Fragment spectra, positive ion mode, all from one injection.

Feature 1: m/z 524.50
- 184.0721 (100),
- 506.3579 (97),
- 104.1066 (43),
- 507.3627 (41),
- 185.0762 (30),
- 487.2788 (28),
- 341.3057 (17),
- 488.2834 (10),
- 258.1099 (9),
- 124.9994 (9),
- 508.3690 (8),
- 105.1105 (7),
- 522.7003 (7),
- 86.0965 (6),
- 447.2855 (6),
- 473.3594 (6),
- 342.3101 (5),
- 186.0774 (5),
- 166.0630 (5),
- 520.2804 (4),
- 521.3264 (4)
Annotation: Likely siloxane background ion. A better scan would help confirm this. (p = 0.93). It comes off at 19.5 min.

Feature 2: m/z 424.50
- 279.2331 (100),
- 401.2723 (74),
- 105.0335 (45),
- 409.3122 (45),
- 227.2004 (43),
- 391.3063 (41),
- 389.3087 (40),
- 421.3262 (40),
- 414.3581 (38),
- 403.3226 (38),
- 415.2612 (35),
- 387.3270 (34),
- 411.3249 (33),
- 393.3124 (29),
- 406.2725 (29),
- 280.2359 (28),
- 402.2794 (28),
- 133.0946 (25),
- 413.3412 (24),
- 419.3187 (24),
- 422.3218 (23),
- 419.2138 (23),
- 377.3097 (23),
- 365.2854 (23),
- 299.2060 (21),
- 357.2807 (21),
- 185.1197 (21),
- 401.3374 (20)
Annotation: Likely siloxane background ion. A better scan would help confirm this. (p = 0.93). It comes off at 19.5 min.

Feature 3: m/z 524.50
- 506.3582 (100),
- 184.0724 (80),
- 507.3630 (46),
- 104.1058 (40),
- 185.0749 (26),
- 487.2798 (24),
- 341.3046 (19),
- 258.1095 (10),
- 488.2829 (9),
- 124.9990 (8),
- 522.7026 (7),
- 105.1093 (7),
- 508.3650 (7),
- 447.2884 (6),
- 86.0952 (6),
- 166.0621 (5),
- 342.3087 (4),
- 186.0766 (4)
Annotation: Likely siloxane background ion. A better scan would help confirm this. (p = 0.93). It comes off at 19.6 min.

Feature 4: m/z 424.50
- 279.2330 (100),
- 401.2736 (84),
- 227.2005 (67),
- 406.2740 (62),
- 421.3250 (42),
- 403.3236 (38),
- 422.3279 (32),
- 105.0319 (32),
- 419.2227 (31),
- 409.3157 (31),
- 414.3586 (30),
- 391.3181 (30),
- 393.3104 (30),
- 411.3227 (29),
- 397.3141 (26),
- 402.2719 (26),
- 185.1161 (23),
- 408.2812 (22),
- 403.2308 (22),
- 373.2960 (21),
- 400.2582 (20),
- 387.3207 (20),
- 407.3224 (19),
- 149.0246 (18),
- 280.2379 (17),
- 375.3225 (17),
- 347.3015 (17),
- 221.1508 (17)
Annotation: Likely siloxane background ion. A better scan would help confirm this. (p = 0.93). It comes off at 19.5 min.

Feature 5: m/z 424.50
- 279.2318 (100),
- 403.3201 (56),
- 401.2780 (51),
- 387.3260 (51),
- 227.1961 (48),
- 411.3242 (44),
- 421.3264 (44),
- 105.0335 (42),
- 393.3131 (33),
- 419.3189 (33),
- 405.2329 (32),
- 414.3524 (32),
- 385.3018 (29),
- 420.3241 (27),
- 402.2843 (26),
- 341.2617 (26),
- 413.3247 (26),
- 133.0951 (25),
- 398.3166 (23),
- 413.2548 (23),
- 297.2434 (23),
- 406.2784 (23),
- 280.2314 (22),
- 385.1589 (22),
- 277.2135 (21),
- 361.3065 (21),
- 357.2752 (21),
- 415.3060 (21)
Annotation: Likely siloxane background ion. A better scan would help confirm this. (p = 0.93). It comes off at 19.5 min.

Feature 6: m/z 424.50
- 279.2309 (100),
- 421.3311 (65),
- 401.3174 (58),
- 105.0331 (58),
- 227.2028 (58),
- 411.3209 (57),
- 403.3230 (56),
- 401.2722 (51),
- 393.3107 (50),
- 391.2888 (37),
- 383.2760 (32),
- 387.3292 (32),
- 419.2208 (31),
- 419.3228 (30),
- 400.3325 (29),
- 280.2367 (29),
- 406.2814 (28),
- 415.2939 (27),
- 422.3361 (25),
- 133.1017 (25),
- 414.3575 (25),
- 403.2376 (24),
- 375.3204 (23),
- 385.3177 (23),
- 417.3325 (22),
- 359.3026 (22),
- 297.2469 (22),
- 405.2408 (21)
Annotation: Likely siloxane background ion. A better scan would help confirm this. (p = 0.93). It comes off at 19.5 min.

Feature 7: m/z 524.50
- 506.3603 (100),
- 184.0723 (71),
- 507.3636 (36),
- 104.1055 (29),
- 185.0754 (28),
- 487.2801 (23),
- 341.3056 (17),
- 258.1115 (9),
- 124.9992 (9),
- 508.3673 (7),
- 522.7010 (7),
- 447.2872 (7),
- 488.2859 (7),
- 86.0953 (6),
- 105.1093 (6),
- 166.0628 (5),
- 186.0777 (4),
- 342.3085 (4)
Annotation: Likely siloxane background ion. A better scan would help confirm this. (p = 0.93). It comes off at 19.5 min.

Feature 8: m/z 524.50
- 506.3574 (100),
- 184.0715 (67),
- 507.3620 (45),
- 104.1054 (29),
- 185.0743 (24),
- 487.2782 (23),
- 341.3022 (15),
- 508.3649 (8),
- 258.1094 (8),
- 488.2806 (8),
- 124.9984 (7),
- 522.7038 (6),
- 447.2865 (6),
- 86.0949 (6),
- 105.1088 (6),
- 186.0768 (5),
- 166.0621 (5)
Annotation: Likely siloxane background ion. A better scan would help confirm this. (p = 0.93). It comes off at 19.5 min.

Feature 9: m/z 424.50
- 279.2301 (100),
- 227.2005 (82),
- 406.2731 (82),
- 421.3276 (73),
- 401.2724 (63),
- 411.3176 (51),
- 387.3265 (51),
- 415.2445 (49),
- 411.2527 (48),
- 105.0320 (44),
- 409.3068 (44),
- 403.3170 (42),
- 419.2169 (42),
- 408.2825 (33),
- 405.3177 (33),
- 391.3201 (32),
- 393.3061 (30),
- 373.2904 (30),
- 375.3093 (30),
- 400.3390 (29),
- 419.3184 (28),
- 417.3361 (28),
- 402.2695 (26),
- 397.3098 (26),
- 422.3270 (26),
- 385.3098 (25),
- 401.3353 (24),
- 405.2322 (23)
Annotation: Likely siloxane background ion. A better scan would help confirm this. (p = 0.93). It comes off at 19.5 min.

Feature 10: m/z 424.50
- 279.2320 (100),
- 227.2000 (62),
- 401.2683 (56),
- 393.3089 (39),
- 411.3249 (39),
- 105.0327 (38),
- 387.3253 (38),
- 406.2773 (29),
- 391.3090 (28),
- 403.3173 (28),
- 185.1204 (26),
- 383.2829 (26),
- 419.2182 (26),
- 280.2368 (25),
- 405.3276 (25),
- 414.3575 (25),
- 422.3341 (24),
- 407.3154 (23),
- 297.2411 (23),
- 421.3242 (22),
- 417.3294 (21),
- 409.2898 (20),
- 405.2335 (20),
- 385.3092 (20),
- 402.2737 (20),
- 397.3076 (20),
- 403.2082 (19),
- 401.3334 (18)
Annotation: Likely siloxane background ion. A better scan would help confirm this. (p = 0.93). It comes off at 19.5 min.

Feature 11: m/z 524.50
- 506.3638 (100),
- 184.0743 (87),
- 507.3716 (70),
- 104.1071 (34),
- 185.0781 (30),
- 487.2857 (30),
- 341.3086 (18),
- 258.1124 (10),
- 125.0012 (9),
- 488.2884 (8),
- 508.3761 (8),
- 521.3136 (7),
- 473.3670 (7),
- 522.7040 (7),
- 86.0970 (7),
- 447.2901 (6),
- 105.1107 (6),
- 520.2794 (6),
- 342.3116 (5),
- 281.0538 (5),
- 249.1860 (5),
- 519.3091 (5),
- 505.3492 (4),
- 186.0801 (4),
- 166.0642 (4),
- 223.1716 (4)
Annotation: Likely siloxane background ion. A better scan would help confirm this. (p = 0.93). It comes off at 19.5 min.

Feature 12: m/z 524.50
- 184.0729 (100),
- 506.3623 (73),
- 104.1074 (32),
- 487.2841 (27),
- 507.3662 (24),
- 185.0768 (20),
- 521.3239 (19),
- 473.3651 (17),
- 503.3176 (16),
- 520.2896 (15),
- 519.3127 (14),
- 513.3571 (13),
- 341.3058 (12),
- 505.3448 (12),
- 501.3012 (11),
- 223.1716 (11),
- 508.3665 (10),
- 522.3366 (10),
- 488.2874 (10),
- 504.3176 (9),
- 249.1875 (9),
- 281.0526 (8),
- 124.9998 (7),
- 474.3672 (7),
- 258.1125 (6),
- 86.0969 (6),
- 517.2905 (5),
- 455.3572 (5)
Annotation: Likely siloxane background ion. A better scan would help confirm this. (p = 0.93). It comes off at 19.5 min.

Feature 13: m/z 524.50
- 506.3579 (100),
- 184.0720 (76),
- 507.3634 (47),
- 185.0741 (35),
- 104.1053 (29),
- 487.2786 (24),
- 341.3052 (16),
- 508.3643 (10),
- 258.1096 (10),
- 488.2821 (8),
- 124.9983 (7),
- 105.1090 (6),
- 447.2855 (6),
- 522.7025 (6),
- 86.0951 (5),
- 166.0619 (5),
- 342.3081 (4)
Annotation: Likely siloxane background ion. A better scan would help confirm this. (p = 0.93). It comes off at 19.5 min.

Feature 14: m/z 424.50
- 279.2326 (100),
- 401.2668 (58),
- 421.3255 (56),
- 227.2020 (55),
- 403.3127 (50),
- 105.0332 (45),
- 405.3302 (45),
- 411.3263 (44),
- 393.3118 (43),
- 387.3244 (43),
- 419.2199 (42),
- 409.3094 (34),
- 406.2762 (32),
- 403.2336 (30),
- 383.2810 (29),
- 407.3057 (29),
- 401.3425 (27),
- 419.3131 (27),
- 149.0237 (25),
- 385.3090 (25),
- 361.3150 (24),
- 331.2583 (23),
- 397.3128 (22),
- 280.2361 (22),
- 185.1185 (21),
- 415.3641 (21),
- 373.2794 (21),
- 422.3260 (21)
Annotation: Likely siloxane background ion. A better scan would help confirm this. (p = 0.93). It comes off at 19.5 min.

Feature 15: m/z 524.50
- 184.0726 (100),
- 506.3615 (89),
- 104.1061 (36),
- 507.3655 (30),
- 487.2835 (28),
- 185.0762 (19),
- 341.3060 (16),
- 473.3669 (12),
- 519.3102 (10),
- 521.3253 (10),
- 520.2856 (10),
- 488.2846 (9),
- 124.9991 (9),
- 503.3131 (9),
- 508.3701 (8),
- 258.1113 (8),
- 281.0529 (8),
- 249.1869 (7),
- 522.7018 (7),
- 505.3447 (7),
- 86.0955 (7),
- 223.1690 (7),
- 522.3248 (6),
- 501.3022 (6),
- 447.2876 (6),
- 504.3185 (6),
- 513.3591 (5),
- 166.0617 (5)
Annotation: Likely siloxane background ion. A better scan would help confirm this. (p = 0.93). It comes off at 19.5 min.

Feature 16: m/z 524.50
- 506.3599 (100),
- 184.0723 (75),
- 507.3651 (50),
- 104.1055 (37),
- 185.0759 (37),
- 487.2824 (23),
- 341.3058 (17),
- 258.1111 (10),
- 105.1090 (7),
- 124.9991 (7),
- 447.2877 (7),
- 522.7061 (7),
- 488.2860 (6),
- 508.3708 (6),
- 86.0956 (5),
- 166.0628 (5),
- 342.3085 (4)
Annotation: Likely siloxane background ion. A better scan would help confirm this. (p = 0.93). It comes off at 19.5 min.

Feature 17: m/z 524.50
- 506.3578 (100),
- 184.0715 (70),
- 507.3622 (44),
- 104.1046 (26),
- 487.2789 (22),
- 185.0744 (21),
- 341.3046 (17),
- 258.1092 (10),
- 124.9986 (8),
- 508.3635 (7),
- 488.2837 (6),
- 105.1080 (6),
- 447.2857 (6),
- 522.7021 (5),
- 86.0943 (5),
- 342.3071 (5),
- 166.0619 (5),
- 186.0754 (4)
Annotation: Likely siloxane background ion. A better scan would help confirm this. (p = 0.93). It comes off at 19.5 min.

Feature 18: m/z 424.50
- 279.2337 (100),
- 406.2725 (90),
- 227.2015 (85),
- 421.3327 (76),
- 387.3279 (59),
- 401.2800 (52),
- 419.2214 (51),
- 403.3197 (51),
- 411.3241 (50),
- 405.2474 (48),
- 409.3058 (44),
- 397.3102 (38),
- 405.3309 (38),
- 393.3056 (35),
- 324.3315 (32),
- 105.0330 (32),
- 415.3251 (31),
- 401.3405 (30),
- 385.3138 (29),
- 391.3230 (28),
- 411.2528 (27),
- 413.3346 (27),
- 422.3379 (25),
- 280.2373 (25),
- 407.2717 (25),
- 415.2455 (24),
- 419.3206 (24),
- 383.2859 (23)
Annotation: Likely siloxane background ion. A better scan would help confirm this. (p = 0.93). It comes off at 19.5 min.

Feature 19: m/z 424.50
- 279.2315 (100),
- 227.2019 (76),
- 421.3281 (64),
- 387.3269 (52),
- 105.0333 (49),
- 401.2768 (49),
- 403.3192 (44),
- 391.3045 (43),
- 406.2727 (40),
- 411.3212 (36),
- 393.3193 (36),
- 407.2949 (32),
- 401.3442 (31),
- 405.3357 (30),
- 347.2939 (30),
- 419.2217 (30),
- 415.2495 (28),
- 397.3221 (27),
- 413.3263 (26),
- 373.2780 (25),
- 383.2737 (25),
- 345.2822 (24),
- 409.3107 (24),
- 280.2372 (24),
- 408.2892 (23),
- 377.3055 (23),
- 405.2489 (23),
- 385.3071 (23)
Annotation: Likely siloxane background ion. A better scan would help confirm this. (p = 0.93). It comes off at 19.5 min.

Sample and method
Source: Homo sapiens
Acquired on: TripleTOF 5600+
Run details: material: serum; method: SWATH positive mode; clinical group: NASH without carcinoma
Study: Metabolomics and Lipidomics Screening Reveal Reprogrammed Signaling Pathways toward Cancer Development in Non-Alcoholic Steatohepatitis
Tags: NASH, HCC, Cancer, Metabolomics
MassIVE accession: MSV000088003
